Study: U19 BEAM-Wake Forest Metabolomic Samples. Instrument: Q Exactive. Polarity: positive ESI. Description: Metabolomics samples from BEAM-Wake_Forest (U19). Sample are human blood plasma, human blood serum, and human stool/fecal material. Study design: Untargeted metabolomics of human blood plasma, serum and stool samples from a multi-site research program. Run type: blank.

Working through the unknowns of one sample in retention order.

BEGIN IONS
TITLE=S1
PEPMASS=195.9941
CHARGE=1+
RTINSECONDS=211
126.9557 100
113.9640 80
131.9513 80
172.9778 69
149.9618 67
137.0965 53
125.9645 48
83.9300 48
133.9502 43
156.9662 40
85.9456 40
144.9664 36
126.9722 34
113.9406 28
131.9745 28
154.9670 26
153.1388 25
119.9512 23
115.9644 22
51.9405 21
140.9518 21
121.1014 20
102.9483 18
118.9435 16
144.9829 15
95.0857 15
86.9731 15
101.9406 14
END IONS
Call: Reads as inorganic or metal-containing ion.

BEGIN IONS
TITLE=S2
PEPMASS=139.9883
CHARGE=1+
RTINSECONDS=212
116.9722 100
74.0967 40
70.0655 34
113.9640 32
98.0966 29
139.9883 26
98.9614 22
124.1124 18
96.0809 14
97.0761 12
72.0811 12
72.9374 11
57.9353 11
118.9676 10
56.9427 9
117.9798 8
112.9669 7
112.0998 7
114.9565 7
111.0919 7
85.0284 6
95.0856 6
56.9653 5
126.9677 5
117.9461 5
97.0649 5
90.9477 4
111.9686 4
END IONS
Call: Reads as inorganic or metal-containing ion.

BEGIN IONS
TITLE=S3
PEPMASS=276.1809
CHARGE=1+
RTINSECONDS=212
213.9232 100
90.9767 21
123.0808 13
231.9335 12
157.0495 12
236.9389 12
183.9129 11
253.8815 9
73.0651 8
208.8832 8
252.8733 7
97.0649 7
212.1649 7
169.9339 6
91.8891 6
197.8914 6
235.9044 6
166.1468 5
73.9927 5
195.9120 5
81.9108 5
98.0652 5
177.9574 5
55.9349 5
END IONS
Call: Ion formula probably C13H26NO5+. This scan alone may not settle the call. Much of the strong signal is not assigned to this ion.

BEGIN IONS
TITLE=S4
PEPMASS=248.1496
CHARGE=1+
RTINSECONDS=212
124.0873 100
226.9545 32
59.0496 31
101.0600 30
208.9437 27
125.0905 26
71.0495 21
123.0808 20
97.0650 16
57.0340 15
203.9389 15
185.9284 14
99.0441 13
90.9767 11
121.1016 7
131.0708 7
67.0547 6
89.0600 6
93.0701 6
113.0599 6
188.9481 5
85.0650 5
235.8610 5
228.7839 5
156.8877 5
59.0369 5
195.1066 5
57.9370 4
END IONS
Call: Ion formula probably C11H22NO5+. This scan alone may not settle the call.

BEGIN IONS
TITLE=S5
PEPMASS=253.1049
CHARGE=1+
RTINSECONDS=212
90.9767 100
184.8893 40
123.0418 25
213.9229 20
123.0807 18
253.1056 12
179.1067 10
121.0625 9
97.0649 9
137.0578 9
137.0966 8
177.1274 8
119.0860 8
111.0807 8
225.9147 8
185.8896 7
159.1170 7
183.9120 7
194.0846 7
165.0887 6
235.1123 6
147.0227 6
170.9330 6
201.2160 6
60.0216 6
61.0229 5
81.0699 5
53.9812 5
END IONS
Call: Ion formula probably C11H18NaO5+. Another ion of the same compound would help confirm this. Much of the strong signal is not assigned to this ion.

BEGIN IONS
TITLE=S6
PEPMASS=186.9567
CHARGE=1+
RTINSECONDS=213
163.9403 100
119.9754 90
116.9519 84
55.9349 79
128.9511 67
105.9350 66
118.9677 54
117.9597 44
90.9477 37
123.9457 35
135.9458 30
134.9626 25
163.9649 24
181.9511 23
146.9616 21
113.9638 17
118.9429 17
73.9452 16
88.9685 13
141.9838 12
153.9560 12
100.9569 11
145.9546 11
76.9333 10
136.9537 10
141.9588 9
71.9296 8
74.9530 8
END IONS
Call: Reads as inorganic or metal-containing ion.

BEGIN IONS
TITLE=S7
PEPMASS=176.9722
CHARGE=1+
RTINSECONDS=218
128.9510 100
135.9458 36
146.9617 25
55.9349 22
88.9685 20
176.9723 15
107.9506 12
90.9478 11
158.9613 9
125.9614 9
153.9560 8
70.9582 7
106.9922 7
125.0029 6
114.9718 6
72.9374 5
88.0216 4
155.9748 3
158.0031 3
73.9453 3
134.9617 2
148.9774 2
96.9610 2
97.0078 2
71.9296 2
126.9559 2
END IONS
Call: Reads as inorganic or metal-containing ion.

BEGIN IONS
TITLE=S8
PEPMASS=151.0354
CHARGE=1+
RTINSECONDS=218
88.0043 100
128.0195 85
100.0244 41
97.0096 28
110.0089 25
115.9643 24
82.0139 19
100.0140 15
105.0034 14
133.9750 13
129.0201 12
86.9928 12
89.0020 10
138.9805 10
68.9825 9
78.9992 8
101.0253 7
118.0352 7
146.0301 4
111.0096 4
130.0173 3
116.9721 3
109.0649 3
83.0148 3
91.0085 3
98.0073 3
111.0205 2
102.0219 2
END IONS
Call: Likely magnesium adduct ion: MgC5H7N2O2+. This scan alone may not settle the call.
